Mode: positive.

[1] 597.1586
81.0341; 5% <C5H5O+>
97.0306; 20%
101.0722; 7%
110.0589; 6% <C6H8NO+>
136.0617; 81% <C5H6N5+>
137.0629; 6%
138.0578; 5%
152.0573; 100%
153.0611; 13%
154.0673; 6%
157.0999; 5% <C12H13+>
159.0753; 5% <C6H11N2O3+>
169.0965; 5%
188.0710; 7% <C11H10NO2+>
189.0702; 5%
227.1002; 6%
229.1243; 6%
250.0955; 23%
330.0612; 12%
348.0696; 9%
446.1187; 5%
462.1057; 7%
What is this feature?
Ion formula probably C20H26N10O10P+. Observed at 2.4 min.
Possible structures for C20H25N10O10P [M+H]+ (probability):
- Nc1ncnc2c1ncn2C1OC(COP(=O)(O)OC2C(CO)OC(n3cnc4c(N)ncnc43)C2O)C(O)C1O (15%)
- Nc1ncnc2c1ncn2C1OC(COP(=O)(O)OC2C(O)C(CO)OC2n2cnc3c(N)ncnc32)C(O)C1O (6%)
- Nc1ncc2ncn(C3OC(COP(=O)(O)C4C(O)C(CO)OC4n4cnc5c(=O)[nH]c(N)nc54)C(O)C3O)c2n1 (4%)
- something else (75%)

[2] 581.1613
81.0351; 7%
86.0969; 5% <C5H12N+>
120.0821; 5%
136.0605; 95%
137.0652; 8%
152.0337; 6%
152.0565; 100% <C5H6N5O+>
153.0566; 13%
162.0772; 4% <C7H8N5+>
173.0946; 5%
175.1161; 5%
188.0704; 6%
212.0999; 6%
216.0882; 65%
217.0917; 7%
297.1145; 5%
332.0732; 10%
348.0624; 4%
412.1010; 5%
What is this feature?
Tentatively Nc1nc2c(ncn2C2CC(O)C(COP(=O)(O)OCC3OC(n4cnc5c(N)ncnc54)CC3O)O2)c(=O)[nH]1 or a related isomer (C20H25N10O9P, [M+H]+). Likely class: Purine nucleotides. Observed at 2.3 min.
Possible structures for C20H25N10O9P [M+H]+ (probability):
- Nc1nc2c(ncn2C2CC(O)C(COP(=O)(O)OC3CC(n4cnc5c(N)ncnc54)OC3CO)O2)c(=O)[nH]1 (25%)
- Nc1nc2c(ncn2C2CC(O)C(COP(=O)(O)OCC3OC(n4cnc5c(N)ncnc54)CC3O)O2)c(=O)[nH]1 (20%)
- Nc1nc2c(ncn2C2CC(OP(=O)(O)OCC3OC(n4cnc5c(N)ncnc54)CC3O)C(CO)O2)c(=O)[nH]1 (6%)
- Nc1nc2c(ncn2C2OC(CO)CC2OP(=O)(O)OCC2OC(n3cnc4c(N)ncnc43)CC2O)c(=O)[nH]1 (4%)
- something else (45%)

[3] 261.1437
84.0452; 100% <C4H6NO+>
85.0457; 5%
86.0621; 5%
86.0974; 24% <C5H12N+>
96.0470; 5%
102.0534; 5%
114.0552; 9% <C5H8NO2+>
130.0530; 8%
142.0501; 15% <C6H8NO3+>
152.1086; 10%
156.0654; 5% <C7H10NO3+>
169.0850; 8% <C9H13O3+ (loss of C2H8N2O2)>
198.1112; 6% <C10H16NO3+ (loss of CH5NO2)>
Identity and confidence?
Likely gamma-Glutamylleucine, CC(C)CC(NC(=O)CCC(N)C(=O)O)C(=O)O or a close isomer (C11H20N2O5, [M+H]+). Likely class: Carboxylic acids and derivatives. Observed at 2.4 min.
Possible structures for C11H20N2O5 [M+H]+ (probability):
- gamma-Glutamylleucine, CC(C)CC(NC(=O)CCC(N)C(=O)O)C(=O)O (46%)
- gamma-Glu-Ile, CCC(C)C(NC(=O)CCC(N)C(=O)O)C(=O)O (5%)
- CC(C)CC(NC(CCC(N)=O)C(=O)O)C(=O)O (4%)
- Glu-Leu, CC(C)CC(NC(=O)C(N)CCC(=O)O)C(=O)O (3%)
- something else (42%)

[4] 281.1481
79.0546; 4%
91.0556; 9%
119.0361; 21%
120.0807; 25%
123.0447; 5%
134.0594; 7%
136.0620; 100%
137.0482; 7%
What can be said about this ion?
By mass alone: 120.0807 C8H10N+. Commonly read as 120.0807 (phenylalanine immonium), though other structures fit. Tentative formulas, best first: C14H21N2O4+ (80% of fragment height). Observed at 2.5 min.

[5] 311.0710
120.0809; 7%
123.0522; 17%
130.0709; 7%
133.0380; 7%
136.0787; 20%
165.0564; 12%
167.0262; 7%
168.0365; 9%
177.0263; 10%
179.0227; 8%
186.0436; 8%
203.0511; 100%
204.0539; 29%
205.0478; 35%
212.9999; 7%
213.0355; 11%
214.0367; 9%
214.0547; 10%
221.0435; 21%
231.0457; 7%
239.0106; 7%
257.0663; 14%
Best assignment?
By mass alone: 120.0809 C8H10N+. Observed at 1.1 min.

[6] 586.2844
86.0927; 10%
136.0618; 9% <C5H6N5+>
167.0821; 11% <C8H11N2O2+>
185.0909; 36% <C8H13N2O3+>
196.0593; 14% <C9H10NO4+>
197.1245; 13% <C5H17N4O4+>
213.0852; 100%
213.1285; 10%
217.1147; 18%
225.1251; 9%
227.0626; 19% <C4H11N4O7+>
242.1460; 13% <C6H20N5O5+>
243.1053; 36%
244.0865; 32%
244.1200; 10%
261.1187; 29% <C9H17N4O5+>
326.1672; 21% <C10H24N5O7+>
327.1842; 9%
343.1947; 20%
343.2262; 9%
357.1702; 10%
454.2258; 12%
Best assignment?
Ion C24H40N7O10+, likely [M+H]+ of C24H39N7O10; structure open. Likely class: Polypeptides. A better scan would help confirm this. Observed at 2.2 min.

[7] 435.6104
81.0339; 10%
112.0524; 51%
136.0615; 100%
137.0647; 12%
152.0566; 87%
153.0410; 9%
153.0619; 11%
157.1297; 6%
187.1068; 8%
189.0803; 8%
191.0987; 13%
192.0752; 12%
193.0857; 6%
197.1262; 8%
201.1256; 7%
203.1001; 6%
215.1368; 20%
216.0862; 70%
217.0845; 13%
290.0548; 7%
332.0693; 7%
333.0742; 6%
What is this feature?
By mass alone: 81.0339 C5H5O+. Observed at 2.5 min.

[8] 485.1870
99.0448; 6% <C5H7O2+>
110.0229; 8% <C5H4NO2+>
117.0525; 11%
127.0491; 100% <C5H7N2O2+>
128.0489; 5% <C9H6N+>
136.0853; 5%
155.1231; 4%
175.1141; 5%
181.0700; 6% <C6H13O6+>
184.0706; 5% <C7H10N3O3+>
203.0522; 7%
208.0935; 5%
215.1053; 8% <C14H15O2+>
220.1042; 10%
240.1170; 4% <C7H18N3O6+>
243.0843; 7%
279.0579; 4%
292.9504; 6%
302.1149; 4%
368.1210; 6%
435.1148; 4%
Which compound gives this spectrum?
Ion formula C20H29N4O10+; adduct and structure open. Likely class: Pyrimidine nucleosides. Observed at 1.2 min.
Possible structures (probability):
- Thymidine, Cc1cn(C2CC(O)C(CO)O2)c(=O)[nH]c1=O as [2M+H]+ (30%)
- Cc1cn(C2CC(O)C(CO)O2)c(=O)n(C2(C)CN(C3CC(O)C(CO)O3)C(=O)NC2=O)c1=O as [M+H]+ (9%)
- something else (61%)

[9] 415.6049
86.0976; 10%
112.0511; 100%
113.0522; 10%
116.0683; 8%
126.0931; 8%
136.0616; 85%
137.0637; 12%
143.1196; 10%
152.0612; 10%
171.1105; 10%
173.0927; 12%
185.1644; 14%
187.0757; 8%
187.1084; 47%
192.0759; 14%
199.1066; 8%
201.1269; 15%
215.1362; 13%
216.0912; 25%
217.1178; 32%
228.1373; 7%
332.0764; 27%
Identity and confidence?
Unknown. Observed at 2.5 min.

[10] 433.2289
84.0425; 6%
86.0970; 11% <C5H12N+>
102.0569; 6%
112.0506; 38% <C4H6N3O+>
116.0702; 6% <C5H10NO2+>
132.1038; 6%
135.0297; 14%
136.0612; 92% <C4H10NO4+>
137.0661; 6%
152.0563; 100% <C4H10NO5+>
153.0399; 6%
156.1012; 7% <C8H14NO2+>
159.0875; 6% <C5H11N4O2+>
159.1134; 5% <C7H15N2O2+>
173.0594; 6% <C11H9O2+>
187.1048; 10%
197.1303; 9%
201.1218; 5% <C9H17N2O3+>
215.1387; 14% <C10H19N2O3+>
216.0874; 13% <C9H14NO5+>
217.1001; 5%
243.1301; 5% <C6H19N4O6+>
Best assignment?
Ion formula probably C18H33N4O8+. The call may need more than this one scan. Observed at 2.5 min.

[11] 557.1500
101.0725; 8%
112.0504; 84% <C4H6N3O+>
136.0674; 6%
146.0599; 17%
152.0525; 24%
173.0916; 6%
177.1086; 7%
188.0701; 100%
189.0783; 12%
204.1125; 7%
205.0968; 20%
206.9871; 6%
209.0994; 6%
213.0831; 6%
215.1039; 8%
226.1151; 6% <C5H16N5O5+>
232.0849; 6%
240.1111; 6%
314.1310; 9%
332.0768; 6%
355.2002; 8% <C17H23N8O+>
537.2829; 6%
What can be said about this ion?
Ion formula probably C19H26N8O10P+. Observed at 2.4 min.
Possible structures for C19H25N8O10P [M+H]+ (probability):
- N=c1ccn(C2CC(OP(=O)(O)OCC3OC(n4cnc5c(O)nc(=N)[nH]c54)CC3O)C(CO)O2)c(O)n1 (30%)
- Nc1ccn(C2CC(O)C(COP(=O)(O)OC3CC(n4cnc5c(=O)[nH]c(N)nc54)OC3CO)O2)c(=O)n1 (5%)
- something else (65%)

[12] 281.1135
79.0387; 4% <C2H7O3+>
91.0570; 9%
93.0708; 4% <C7H9+>
103.0531; 32% <C8H7+>
107.0535; 6%
110.0545; 4%
113.0734; 7%
119.0461; 4% <C3H7N2O3+>
120.0549; 7%
120.0809; 100% <C8H10N+>
121.0829; 7%
129.0625; 4%
130.0689; 6%
131.0693; 6% <C6H11O3+>
135.0310; 10%
136.0740; 20%
154.0644; 4% <C11H8N+>
200.0700; 6% <C12H10NO2+ (loss of CH7NO3)>
What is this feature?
Likely Asp-Phe, NC(CC(=O)O)C(=O)NC(Cc1ccccc1)C(=O)O or a close isomer (C13H16N2O5, [M+H]+). A better scan would help confirm this. Observed at 2.3 min.
Possible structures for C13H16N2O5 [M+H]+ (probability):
- Asp-Phe, NC(CC(=O)O)C(=O)NC(Cc1ccccc1)C(=O)O (77%)
- something else (23%)

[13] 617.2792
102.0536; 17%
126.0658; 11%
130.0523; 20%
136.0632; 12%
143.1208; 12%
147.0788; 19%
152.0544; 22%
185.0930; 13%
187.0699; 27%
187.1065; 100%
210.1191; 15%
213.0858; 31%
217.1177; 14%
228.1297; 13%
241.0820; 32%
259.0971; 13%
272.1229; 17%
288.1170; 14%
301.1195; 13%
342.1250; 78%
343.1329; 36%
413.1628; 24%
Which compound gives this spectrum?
By mass alone: 102.0536 C4H8NO2+. Observed at 2.6 min.

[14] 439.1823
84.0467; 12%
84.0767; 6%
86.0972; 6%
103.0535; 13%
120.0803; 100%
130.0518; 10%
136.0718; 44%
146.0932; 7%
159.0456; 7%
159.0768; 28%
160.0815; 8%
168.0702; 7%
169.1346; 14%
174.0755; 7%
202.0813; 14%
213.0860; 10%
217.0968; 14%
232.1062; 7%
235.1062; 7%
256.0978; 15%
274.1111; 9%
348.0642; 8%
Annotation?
By mass alone: 120.0803 C8H10N+, 86.0972 C5H12N+. Commonly read as 120.0803 (phenylalanine immonium), though other structures fit. Observed at 2.3 min.

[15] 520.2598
86.0980; 9%
102.0558; 92% <C4H8NO2+>
113.0707; 21% <C5H9N2O+>
120.0635; 14%
130.0496; 13% <C5H8NO3+>
131.0820; 23% <C5H11N2O2+>
141.0666; 100% <C6H9N2O2+>
142.0674; 11%
159.0754; 36% <C6H11N2O3+>
181.0592; 10%
187.0729; 9%
197.1277; 20% <C10H17N2O2+>
213.0876; 10% <C9H13N2O4+>
215.1395; 55% <C10H19N2O3+>
231.0990; 14% <C12H13N3O2+•>
233.1465; 17%
242.1100; 12% <C5H16N5O6+>
243.1306; 12% <C6H19N4O6+>
270.1085; 88% <C11H16N3O5+>
271.1133; 16%
288.1205; 21%
326.1716; 13% <C15H24N3O5+>
Annotation?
Ion C21H38N5O10+, likely [M+H]+ of C21H37N5O10; structure open. Observed at 2.5 min.

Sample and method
Sample origin: Mus musculus
MS platform: maXis
Study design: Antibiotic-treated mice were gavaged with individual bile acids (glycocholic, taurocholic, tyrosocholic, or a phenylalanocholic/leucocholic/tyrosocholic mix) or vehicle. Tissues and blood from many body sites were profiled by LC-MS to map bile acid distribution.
Health: healthy
Extract: methanol-water (7:3)
Method: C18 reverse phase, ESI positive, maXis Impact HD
Material: ileum
Treatment: gavage of Taurocholic acid
Background: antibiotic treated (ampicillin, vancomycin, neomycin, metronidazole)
Project: Antibiotic Mice All Tissue
